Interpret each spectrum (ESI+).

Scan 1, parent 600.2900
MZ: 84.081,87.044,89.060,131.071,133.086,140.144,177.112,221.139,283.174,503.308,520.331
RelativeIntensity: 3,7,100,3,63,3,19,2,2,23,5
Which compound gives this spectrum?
Tentatively O=S(=O)(O)OCCOCCOCCOCCOCCOCCOCCOCCOCCOCCOCCO (C22H46O15S, [M+NH4]+). (p = 0.66). Eluted at 114 s.
Fragment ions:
- 87.044 C4H7O2+
- 89.060 C4H9O2+
- 133.086 C6H13O3+
- 177.112 C8H17O4+
- 503.308 C22H47O12+
Ranked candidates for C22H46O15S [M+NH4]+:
- O=S(=O)(O)OCCOCCOCCOCCOCCOCCOCCOCCOCCOCCOCCO: 66%
- not listed: 34%

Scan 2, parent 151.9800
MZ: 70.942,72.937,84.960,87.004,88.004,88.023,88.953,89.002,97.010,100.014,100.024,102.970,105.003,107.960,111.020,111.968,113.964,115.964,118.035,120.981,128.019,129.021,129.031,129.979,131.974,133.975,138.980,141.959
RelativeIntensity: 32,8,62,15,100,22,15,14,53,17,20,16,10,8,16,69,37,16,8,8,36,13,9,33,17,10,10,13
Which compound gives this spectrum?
Neutral losses: HF to 131.974. Eluted at 504 s.

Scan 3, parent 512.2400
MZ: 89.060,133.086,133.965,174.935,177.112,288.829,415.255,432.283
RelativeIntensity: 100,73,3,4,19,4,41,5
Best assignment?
Likely O=S(=O)(O)OCCOCCOCCOCCOCCOCCOCCOCCOCCO (C18H38O13S, [M+NH4]+). Likely class: Organic sulfuric acids and derivatives. (p = 0.71). Eluted at 104 s.
Fragment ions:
- 89.060 C4H9O2+ from *CCOCCO
- 133.086 C6H13O3+ from *CCOCCOCCO
- 177.112 C8H17O4+ from *CCOCCOCCOCCO
- 415.255 C18H39O10+ from *OCCOCCOCCOCCOCCOCCOCCOCCOCCO
Ranked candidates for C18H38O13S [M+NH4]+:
- O=S(=O)(O)OCCOCCOCCOCCOCCOCCOCCOCCOCCO: 71%
- not listed: 29%

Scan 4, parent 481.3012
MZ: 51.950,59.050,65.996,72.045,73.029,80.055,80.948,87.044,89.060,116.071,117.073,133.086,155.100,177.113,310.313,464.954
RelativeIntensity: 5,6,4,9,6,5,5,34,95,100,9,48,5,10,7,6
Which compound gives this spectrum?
By mass alone: 133.086 C6H13O3+, 116.071 C5H10NO2+, 89.060 C4H9O2+, 87.044 C4H7O2+, 73.029 C3H5O2+, 72.045 C3H6NO+, 59.050 C3H7O+. Often a marker: 133.086 (polyethylene glycol unit), 89.060 (polyethylene glycol unit); isomers are possible. Eluted at 158 s.

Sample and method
Source given for the study: environmental samples
Instrument: Q Exactive
Preparation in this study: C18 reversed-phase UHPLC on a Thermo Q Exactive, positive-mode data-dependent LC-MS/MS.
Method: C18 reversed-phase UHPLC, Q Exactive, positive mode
Dataset: EMP 500 Metabolomics
